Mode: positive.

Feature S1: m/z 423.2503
57.070  11 <C4H9+> / 69.070  4 <C5H9+> / 71.086  11 <C5H11+> / 81.070  5 <C6H9+> /
85.101  5 <C6H13+> / 89.060  21 <C4H9O2+> / 95.085  5 <C7H11+> / 109.101  5 <C8H13+> /
133.086  12 <C6H13O3+> / 152.995  17 <C3H6O5P+> / 162.979  19 <C4H4O5P+> / 180.990  100 <C4H6O6P+> /
181.993  5 / 199.003  5 / 237.056  12 / 239.148  5 /
407.337  5
Result: [M+H]+ of C20H39O7P; best candidate, uncertain: dibutyl 2-dibutoxyphosphorylbutanedioate, CCCCOC(=O)CC(C(=O)OCCCC)P(=O)(OCCCC)OCCCC. Retention time: 5.4 min.
Ranked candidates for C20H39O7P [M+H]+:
dibutyl 2-dibutoxyphosphorylbutanedioate, CCCCOC(=O)CC(C(=O)OCCCC)P(=O)(OCCCC)OCCCC, p=51%
other, p=49%

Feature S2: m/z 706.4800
57.070  11 <C4H9+> / 71.086  27 <C5H11+> / 73.029  100 <C3H5O2+> / 81.070  8 <C6H9+> /
83.085  8 <C6H11+> / 85.101  14 <C6H13+> / 87.044  10 <C4H7O2+> / 89.060  30 <C4H9O2+> /
93.070  6 <C7H9+> / 95.085  8 <C7H11+> / 97.101  10 <C7H13+> / 107.085  8 <C8H11+> /
109.101  9 <C8H13+> / 119.086  6 <C9H11+> / 121.065  11 <C8H9O+> / 121.101  6 <C9H13+> /
123.080  7 / 125.096  15 / 133.086  16 <C6H13O3+> / 147.080  6 <C10H11O+> /
149.096  6 <C10H13O+> / 165.091  8 <C10H13O2+> / 189.115  7 / 205.106  5 <C9H17O5+> /
227.127  15 <C12H19O4+> / 247.205  12 <C17H27O+> / 291.231  13 <C19H31O2+> / 447.347  7
Result: C36H68NO12+; most likely C36H64O12 as [M+NH4]+. No structure assigned. A better scan would help confirm this. Retention time: 5.5 min.
Ranked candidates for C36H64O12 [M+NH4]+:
CCCCCCCCCc1ccc(OCCOCCOCCOCCOCCOCCOCCOCCOCCOCCOC=O)cc1 (in silico), p=11%
CCCCCCCCCc1ccc(OCCOCCOCCOCCOCCOCCOCCOCCOCCOCC(=O)OC)cc1, p=6%
CCCCCCCCCc1ccc(OCCOCCOCCOCCOCCOCCOCCOCCOCCOCCC(=O)O)cc1, p=5%
other, p=78%

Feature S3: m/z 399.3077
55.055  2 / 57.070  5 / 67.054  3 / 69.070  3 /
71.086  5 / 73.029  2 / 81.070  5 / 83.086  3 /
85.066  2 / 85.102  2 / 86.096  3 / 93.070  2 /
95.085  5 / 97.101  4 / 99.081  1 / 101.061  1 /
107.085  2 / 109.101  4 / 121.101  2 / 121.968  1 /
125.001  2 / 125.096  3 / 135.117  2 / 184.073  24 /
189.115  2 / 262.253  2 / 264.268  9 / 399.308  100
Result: Fragments with one fitting formula: 135.117 C10H15+, 121.101 C9H13+, 109.101 C8H13+, 101.061 C5H9O2+, 97.101 C7H13+, 86.096 C5H12N+, 85.102 C6H13+, 83.086 C6H11+, 81.070 C6H9+, 73.029 C3H5O2+, 71.086 C5H11+, 69.070 C5H9+, 67.054 C5H7+, 57.070 C4H9+, 55.055 C4H7+. No formula scored well. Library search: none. Retention time: 5.5 min.

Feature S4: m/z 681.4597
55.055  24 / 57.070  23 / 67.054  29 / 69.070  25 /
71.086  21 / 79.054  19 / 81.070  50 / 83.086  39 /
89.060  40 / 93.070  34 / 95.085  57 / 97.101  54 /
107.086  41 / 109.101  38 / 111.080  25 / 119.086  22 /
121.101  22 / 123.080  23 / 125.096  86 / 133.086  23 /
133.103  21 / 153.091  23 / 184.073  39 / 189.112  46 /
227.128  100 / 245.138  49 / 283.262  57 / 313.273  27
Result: Fragments with one fitting formula: 121.101 C9H13+, 119.086 C9H11+, 109.101 C8H13+, 107.086 C8H11+, 97.101 C7H13+, 95.085 C7H11+, 93.070 C7H9+, 89.060 C4H9O2+, 83.086 C6H11+, 81.070 C6H9+, 79.054 C6H7+, 71.086 C5H11+, 69.070 C5H9+, 67.054 C5H7+, 57.070 C4H9+, 55.055 C4H7+. Often a marker: 89.060 (polyethylene glycol unit); isomers are possible. Ranked ion formulas (unconfirmed): C38H65O10+ 0.08. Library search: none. Retention time: 5.5 min.

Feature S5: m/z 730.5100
55.055  15 <C4H7+> / 57.070  11 <C4H9+> / 67.054  20 <C5H7+> / 69.070  11 <C5H9+> /
71.086  10 <C5H11+> / 79.054  10 <C6H7+> / 81.070  26 <C6H9+> / 83.085  31 <C6H11+> /
93.070  16 <C7H9+> / 95.085  24 <C7H11+> / 97.101  50 <C7H13+> / 107.085  26 <C8H11+> /
109.101  22 <C8H13+> / 111.080  13 <C7H11O+> / 121.101  11 <C9H13+> / 125.096  66 /
153.091  12 <C9H13O2+> / 171.102  10 <C9H15O3+> / 184.073  11 / 189.112  47 <C9H17O4+> /
227.127  100 <C12H19O4+> / 228.131  14 / 245.142  13 / 397.221  13 <C21H33O7+> /
415.232  25 <C21H35O8+> / 470.357  10 / 507.369  21 <C30H51O6+> / 508.372  10
Result: Best ion formula, uncertain: C39H72NO11+. Retention time: 5.5 min.

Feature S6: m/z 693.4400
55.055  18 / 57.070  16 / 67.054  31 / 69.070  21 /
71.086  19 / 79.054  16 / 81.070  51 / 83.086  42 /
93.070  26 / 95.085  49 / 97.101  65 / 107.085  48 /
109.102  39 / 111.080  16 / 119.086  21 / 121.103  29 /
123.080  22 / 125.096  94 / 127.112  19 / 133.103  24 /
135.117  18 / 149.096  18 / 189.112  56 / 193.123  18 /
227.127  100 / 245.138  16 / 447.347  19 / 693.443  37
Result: Fragments with one fitting formula: 121.103 C9H13+, 119.086 C9H11+, 109.102 C8H13+, 97.101 C7H13+, 93.070 C7H9+, 83.086 C6H11+, 81.070 C6H9+, 79.054 C6H7+, 71.086 C5H11+, 69.070 C5H9+, 67.054 C5H7+, 57.070 C4H9+, 55.055 C4H7+. No formula scored well. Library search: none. Retention time: 5.5 min.

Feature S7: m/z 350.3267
57.070  60 <C4H9+> / 67.055  5 <C5H7+> / 69.071  9 <C5H9+> / 71.086  61 <C5H11+> /
81.070  13 <C6H9+> / 83.086  6 <C6H11+> / 85.101  37 <C6H13+> / 89.060  95 /
93.071  6 <C7H9+> / 95.085  14 <C7H11+> / 97.101  9 <C7H13+> / 99.118  7 <C7H15+> /
107.071  8 <C4H11O3+> / 107.087  5 <C8H11+> / 109.102  11 <C8H13+> / 111.117  4 <C8H15+> /
113.134  5 <C8H17+> / 133.086  26 / 135.118  5 <C10H15+> / 151.096  100 <C6H15O4+> /
152.102  8 / 304.264  6 / 333.301  18 <C19H41O4+ loss of NH3> / 334.307  5
Result: Tentatively 2-[2-(2-tridecoxyethoxy)ethoxy]ethanol, CCCCCCCCCCCCCOCCOCCOCCO or a related isomer (C19H40O4, [M+NH4]+). Class: Organooxygen compounds. Retention time: 5.5 min.
Ranked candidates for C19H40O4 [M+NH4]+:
2-[2-(2-tridecoxyethoxy)ethoxy]ethanol, CCCCCCCCCCCCCOCCOCCOCCO, p=57%
2-[2-[2-(11-methyldodecoxy)ethoxy]ethoxy]ethanol, CC(C)CCCCCCCCCCOCCOCCOCCO, p=7%
other, p=36%

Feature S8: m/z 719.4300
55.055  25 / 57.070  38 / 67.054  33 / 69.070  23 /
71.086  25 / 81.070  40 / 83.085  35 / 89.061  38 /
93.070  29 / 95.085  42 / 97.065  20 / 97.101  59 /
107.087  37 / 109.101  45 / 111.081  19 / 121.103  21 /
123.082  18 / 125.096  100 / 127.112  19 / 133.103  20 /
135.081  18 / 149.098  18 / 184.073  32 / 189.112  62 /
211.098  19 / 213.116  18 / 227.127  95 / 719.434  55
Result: Fragments with one fitting formula: 121.103 C9H13+, 109.101 C8H13+, 107.087 C8H11+, 97.101 C7H13+, 89.061 C4H9O2+, 83.085 C6H11+, 81.070 C6H9+, 71.086 C5H11+, 69.070 C5H9+, 67.054 C5H7+, 57.070 C4H9+, 55.055 C4H7+. Often a marker: 89.061 (polyethylene glycol unit); isomers are possible. No formula scored well. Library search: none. Retention time: 5.5 min.

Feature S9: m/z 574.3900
57.070  19 <C4H9+> / 67.054  8 <C5H7+> / 71.086  44 <C5H11+> / 73.029  100 <C3H5O2+> /
81.070  15 <C6H9+> / 85.101  22 <C6H13+> / 87.044  8 <C4H7O2+> / 89.060  58 <C4H9O2+> /
93.070  11 <C7H9+> / 95.085  15 <C7H11+> / 97.101  11 <C7H13+> / 99.080  9 <C6H11O+> /
107.086  10 <C8H11+> / 109.101  13 <C8H13+> / 121.065  25 <C8H9O+> / 125.096  16 /
133.086  39 <C6H13O3+> / 149.096  10 <C10H13O+> / 165.091  22 <C10H13O2+> / 177.114  10 <C8H17O4+> /
189.112  10 <C9H17O4+> / 227.128  12 <C12H19O4+> / 245.137  8 <C12H21O5+> / 247.205  15 <C17H27O+> /
291.231  21 <C19H31O2+> / 403.233  10 <C20H35O8+> / 447.346  12 <C28H47O4+> / 574.394  12 <precursor>
Result: Tentatively CCCCCCCCCc1ccc(OCCOCCOCCOCCOCCOCCOCCC(=O)O)cc1 or a related isomer (C30H52O9, [M+NH4]+). Retention time: 5.5 min.
Ranked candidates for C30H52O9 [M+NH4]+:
CCCCCCCCCc1ccc(OCCOCCOCCOCCOCCOCCOCCC(=O)O)cc1, p=21%
CCCCCCCCCc1ccc(OCCOCCOCCOCCOCCOCCOCCOC=O)cc1 (in silico), p=5%
other, p=74%

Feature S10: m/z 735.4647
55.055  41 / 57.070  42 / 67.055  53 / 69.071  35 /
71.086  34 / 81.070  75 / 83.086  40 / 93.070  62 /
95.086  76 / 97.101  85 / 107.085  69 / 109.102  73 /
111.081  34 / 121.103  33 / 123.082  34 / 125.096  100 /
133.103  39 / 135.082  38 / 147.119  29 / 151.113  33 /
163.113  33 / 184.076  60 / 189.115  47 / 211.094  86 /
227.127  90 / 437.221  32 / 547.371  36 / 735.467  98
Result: Fragments with one fitting formula: 109.102 C8H13+, 107.085 C8H11+, 97.101 C7H13+, 95.086 C7H11+, 93.070 C7H9+, 83.086 C6H11+, 81.070 C6H9+, 71.086 C5H11+, 69.071 C5H9+, 67.055 C5H7+, 57.070 C4H9+, 55.055 C4H7+. No formula scored well. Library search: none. Retention time: 5.5 min.

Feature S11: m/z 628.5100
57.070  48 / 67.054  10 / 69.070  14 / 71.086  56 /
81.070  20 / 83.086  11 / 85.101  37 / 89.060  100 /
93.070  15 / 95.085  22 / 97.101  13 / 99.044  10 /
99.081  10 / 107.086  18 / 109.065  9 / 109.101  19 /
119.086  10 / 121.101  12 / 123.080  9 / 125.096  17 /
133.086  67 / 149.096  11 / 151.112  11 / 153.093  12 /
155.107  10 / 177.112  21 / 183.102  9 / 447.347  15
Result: Fragments with one fitting formula: 119.086 C9H11+, 107.086 C8H11+, 97.101 C7H13+, 89.060 C4H9O2+, 85.101 C6H13+, 83.086 C6H11+, 81.070 C6H9+, 71.086 C5H11+, 69.070 C5H9+, 67.054 C5H7+, 57.070 C4H9+. Often a marker: 89.060 (polyethylene glycol unit); isomers are possible. No formula scored well. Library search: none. Retention time: 5.5 min.

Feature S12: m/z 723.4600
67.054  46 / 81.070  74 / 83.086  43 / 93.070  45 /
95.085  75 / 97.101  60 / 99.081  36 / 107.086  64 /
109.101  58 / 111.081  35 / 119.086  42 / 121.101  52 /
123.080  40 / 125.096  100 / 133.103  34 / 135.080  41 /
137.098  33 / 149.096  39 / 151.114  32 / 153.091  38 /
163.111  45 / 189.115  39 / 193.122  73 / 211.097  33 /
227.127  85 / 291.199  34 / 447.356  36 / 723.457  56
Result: Fragments with one fitting formula: 121.101 C9H13+, 119.086 C9H11+, 107.086 C8H11+, 97.101 C7H13+, 83.086 C6H11+, 81.070 C6H9+, 67.054 C5H7+. No formula scored well. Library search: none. Retention time: 5.5 min.

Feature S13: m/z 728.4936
55.055  12 <C4H7+> / 57.070  10 <C4H9+> / 67.054  22 <C5H7+> / 69.070  12 <C5H9+> /
71.086  10 <C5H11+> / 81.070  31 <C6H9+> / 83.086  21 <C6H11+> / 93.070  16 <C7H9+> /
95.085  32 <C7H11+> / 97.101  40 <C7H13+> / 107.086  24 <C8H11+> / 109.101  27 <C8H13+> /
121.101  16 <C9H13+> / 123.081  10 / 125.096  56 / 133.101  11 <C10H13+> /
149.098  9 / 153.091  13 <C9H13O2+> / 171.101  10 <C9H15O3+> / 183.138  10 <C11H19O2+> /
189.112  39 <C9H17O4+> / 227.128  100 <C12H19O4+> / 228.131  10 / 245.137  11 <C12H21O5+> /
279.231  19 <C18H31O2+> / 397.221  18 <C21H33O7+> / 415.233  17 <C21H35O8+> / 523.364  18 <C30H51O7+>
Result: Best ion formula, uncertain: C39H70NO11+. Retention time: 5.5 min.

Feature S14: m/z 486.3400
57.070  50 <C4H9+> / 67.054  23 <C5H7+> / 69.070  32 <C5H9+> / 71.086  84 <C5H11+> /
73.029  100 <C3H5O2+> / 81.070  35 <C6H9+> / 83.086  37 <C6H11+> / 85.101  48 <C6H13+> /
89.060  79 / 93.070  31 <C7H9+> / 95.049  37 <C6H7O+> / 95.085  49 <C7H11+> /
97.065  29 <C6H9O+> / 97.101  31 <C7H13+> / 107.085  31 <C8H11+> / 109.101  33 <C8H13+> /
111.082  32 <C7H11O+> / 121.065  82 <C8H9O+> / 121.101  23 <C9H13+> / 125.060  28 <C7H9O2+> /
133.086  60 / 153.093  38 / 165.091  68 <C10H13O2+> / 183.104  29 /
189.112  25 <C9H17O4+> / 209.120  22 / 315.179  85 <C16H27O6+> / 469.332  33
Result: Best ion formula, uncertain: C26H48NO7+. A better scan would help confirm this. Retention time: 5.5 min.

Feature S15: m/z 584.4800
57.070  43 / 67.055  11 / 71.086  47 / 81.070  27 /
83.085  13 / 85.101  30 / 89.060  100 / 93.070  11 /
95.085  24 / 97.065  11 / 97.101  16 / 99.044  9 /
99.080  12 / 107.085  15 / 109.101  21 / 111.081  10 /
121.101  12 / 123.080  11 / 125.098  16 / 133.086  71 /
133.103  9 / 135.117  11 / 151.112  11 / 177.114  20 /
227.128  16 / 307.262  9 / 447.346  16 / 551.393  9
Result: Fragments with one fitting formula: 135.117 C10H15+, 121.101 C9H13+, 109.101 C8H13+, 97.101 C7H13+, 89.060 C4H9O2+, 85.101 C6H13+, 83.085 C6H11+, 81.070 C6H9+, 71.086 C5H11+, 67.055 C5H7+, 57.070 C4H9+. Often a marker: 89.060 (polyethylene glycol unit); isomers are possible. No formula scored well. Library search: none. Retention time: 5.5 min.

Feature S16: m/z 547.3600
57.071  6 <C4H9+> / 67.055  6 <C5H7+> / 69.071  6 <C5H9+> / 71.086  8 <C5H11+> /
81.070  12 <C6H9+> / 83.085  7 <C6H11+> / 85.065  4 <C5H9O+> / 93.071  6 <C7H9+> /
95.085  10 <C7H11+> / 97.065  5 <C6H9O+> / 97.101  8 <C7H13+> / 99.081  6 <C6H11O+> /
107.086  8 <C8H11+> / 109.066  4 <C7H9O+> / 109.101  9 <C8H13+> / 111.081  5 <C7H11O+> /
119.087  5 <C9H11+> / 121.101  7 <C9H13+> / 123.082  4 / 123.118  5 <C9H15+> /
125.096  12 / 127.113  4 / 135.118  4 <C10H15+> / 149.098  4 /
163.113  4 / 227.131  4 / 447.354  5 / 547.361  100 <precursor>
Result: Tentatively CCCCCCCCCCCCCOCCOCCOCCOCCOCCOCCOCCO or a related isomer (C27H56O8, [M+K]+). Class: Organooxygen compounds. This ion alone may not settle the call. Retention time: 5.5 min.

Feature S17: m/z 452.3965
57.070  64 <C4H9+> / 67.055  10 <C5H7+> / 69.070  31 <C5H9+> / 71.086  72 <C5H11+> /
81.070  26 <C6H9+> / 83.086  18 <C6H11+> / 85.101  40 <C6H13+> / 89.060  100 /
93.070  14 <C7H9+> / 95.085  27 <C7H11+> / 97.065  38 <C6H9O+> / 97.101  17 <C7H13+> /
107.087  13 <C8H11+> / 109.102  19 <C8H13+> / 121.101  16 <C9H13+> / 125.060  44 <C7H9O2+> /
125.096  9 / 133.086  67 / 135.117  12 <C10H15+> / 143.070  29 <C7H11O3+> /
153.091  9 <C9H13O2+> / 177.113  12 / 239.149  44 <C10H23O6+> / 293.283  11 /
371.163  8 / 435.369  29 <C24H51O6+ loss of NH3> / 436.372  9 / 447.347  13
Result: Tentatively CCCCCCCCCCCCCCOCCOCCOCCOCCOCCO or a related isomer (C24H50O6, [M+NH4]+). Retention time: 5.5 min.
Ranked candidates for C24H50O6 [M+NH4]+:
CCCCCCCCCCCCCCOCCOCCOCCOCCOCCO, p=38%
other, p=62%

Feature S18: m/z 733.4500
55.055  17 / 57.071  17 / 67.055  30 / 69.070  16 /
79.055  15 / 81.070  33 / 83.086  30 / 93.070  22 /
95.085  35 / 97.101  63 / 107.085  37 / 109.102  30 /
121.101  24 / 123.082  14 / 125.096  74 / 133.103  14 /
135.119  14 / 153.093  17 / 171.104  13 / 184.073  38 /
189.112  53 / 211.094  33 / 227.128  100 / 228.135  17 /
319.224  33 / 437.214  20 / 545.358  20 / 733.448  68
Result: Fragments with one fitting formula: 121.101 C9H13+, 109.102 C8H13+, 107.085 C8H11+, 97.101 C7H13+, 95.085 C7H11+, 83.086 C6H11+, 81.070 C6H9+, 79.055 C6H7+, 69.070 C5H9+, 67.055 C5H7+, 57.071 C4H9+, 55.055 C4H7+. No formula scored well. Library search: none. Retention time: 5.5 min.

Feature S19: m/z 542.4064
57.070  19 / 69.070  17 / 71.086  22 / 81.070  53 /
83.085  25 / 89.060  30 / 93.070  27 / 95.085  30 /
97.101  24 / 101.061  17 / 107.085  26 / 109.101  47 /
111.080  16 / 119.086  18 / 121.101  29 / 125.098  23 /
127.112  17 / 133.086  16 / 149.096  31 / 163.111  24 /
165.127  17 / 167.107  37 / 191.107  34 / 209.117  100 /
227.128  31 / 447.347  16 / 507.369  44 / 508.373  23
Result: Neutral losses: H2O + NH3 to 507.369. Fragments with one fitting formula: 121.101 C9H13+, 119.086 C9H11+, 109.101 C8H13+, 107.085 C8H11+, 97.101 C7H13+, 89.060 C4H9O2+, 83.085 C6H11+, 81.070 C6H9+, 71.086 C5H11+, 69.070 C5H9+, 57.070 C4H9+. Often a marker: 89.060 (polyethylene glycol unit); isomers are possible. Ranked ion formulas (unconfirmed): C30H56NO7+ 0.36. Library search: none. Retention time: 5.5 min.

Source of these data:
Organism or sample type: Homo sapiens
Mass spectrometer: Q Exactive
Preparation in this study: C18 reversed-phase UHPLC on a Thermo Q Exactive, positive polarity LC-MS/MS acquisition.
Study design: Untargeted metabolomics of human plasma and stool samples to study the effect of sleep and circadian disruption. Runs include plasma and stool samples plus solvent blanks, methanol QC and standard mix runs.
Material: feces
Method: C18 RP-UHPLC, positive mode, Q Exactive
Dataset: ONR HumanStudy
Accession: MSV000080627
